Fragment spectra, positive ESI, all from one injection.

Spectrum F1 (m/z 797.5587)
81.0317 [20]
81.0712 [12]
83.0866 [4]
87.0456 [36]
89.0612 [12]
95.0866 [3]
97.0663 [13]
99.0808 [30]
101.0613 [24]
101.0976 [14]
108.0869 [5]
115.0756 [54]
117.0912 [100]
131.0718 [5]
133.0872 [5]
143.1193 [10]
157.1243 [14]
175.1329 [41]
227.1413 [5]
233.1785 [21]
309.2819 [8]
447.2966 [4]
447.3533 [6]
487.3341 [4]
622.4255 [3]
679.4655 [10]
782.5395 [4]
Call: Low-mass fragments fit 117.0912 C6H13O2+, 115.0756 C6H11O2+, 99.0808 C6H11O+. Retention 456 s.

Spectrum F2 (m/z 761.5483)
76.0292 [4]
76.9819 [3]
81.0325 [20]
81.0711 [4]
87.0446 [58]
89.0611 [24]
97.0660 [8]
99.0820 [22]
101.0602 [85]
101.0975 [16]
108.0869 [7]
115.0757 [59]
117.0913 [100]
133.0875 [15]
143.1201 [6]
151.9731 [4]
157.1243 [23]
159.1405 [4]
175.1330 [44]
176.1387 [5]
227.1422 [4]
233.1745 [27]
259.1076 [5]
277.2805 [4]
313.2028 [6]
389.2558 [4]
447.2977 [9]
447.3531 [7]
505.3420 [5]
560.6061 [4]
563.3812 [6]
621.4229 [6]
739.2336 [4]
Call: Low-mass fragments fit 117.0913 C6H13O2+, 115.0757 C6H11O2+, 101.0602 C5H9O2+, 87.0446 C4H7O2+. Retention 433 s.

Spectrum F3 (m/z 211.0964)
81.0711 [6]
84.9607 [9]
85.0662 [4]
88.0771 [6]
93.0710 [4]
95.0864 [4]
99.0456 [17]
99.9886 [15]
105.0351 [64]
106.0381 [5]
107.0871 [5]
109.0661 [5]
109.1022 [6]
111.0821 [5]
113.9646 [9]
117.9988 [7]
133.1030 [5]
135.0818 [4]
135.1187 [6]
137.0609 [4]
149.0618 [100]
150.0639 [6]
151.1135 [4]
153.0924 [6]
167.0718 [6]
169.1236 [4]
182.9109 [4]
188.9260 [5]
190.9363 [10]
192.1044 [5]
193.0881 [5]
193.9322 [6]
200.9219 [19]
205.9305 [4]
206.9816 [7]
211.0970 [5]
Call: Tentative composition C11H15O4+. This spectrum alone may not be enough to confirm it. Much of the strong signal is not assigned to this ion. Retention 491 s.

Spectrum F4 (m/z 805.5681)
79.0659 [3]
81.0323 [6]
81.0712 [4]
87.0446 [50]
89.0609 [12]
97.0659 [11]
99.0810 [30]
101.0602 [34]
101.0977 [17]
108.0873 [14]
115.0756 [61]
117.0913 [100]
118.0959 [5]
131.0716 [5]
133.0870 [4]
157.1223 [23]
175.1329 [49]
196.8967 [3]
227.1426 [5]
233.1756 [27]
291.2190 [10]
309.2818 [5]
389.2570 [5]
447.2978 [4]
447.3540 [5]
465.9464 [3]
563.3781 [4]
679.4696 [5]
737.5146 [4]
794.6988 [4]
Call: Low-mass fragments fit 157.1223 C9H17O2+, 117.0913 C6H13O2+, 115.0756 C6H11O2+, 101.0602 C5H9O2+, 99.0810 C6H11O+, 87.0446 C4H7O2+. Retention 431 s.

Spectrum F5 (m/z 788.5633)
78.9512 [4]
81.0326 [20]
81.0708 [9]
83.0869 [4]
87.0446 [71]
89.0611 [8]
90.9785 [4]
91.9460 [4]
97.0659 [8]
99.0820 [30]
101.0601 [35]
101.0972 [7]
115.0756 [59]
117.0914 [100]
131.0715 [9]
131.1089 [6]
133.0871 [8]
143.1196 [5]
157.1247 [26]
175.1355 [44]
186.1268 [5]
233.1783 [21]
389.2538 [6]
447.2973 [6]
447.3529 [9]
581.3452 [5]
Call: Low-mass fragments fit 117.0914 C6H13O2+, 115.0756 C6H11O2+, 101.0601 C5H9O2+, 87.0446 C4H7O2+. Retention 436 s.

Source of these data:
Source given for the study: environmental samples
Acquired on: Q Exactive
Preparation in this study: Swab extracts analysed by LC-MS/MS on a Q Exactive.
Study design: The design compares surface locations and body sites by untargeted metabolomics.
Material: car surface swab
Title: MS Human habitat Group 3
Tags: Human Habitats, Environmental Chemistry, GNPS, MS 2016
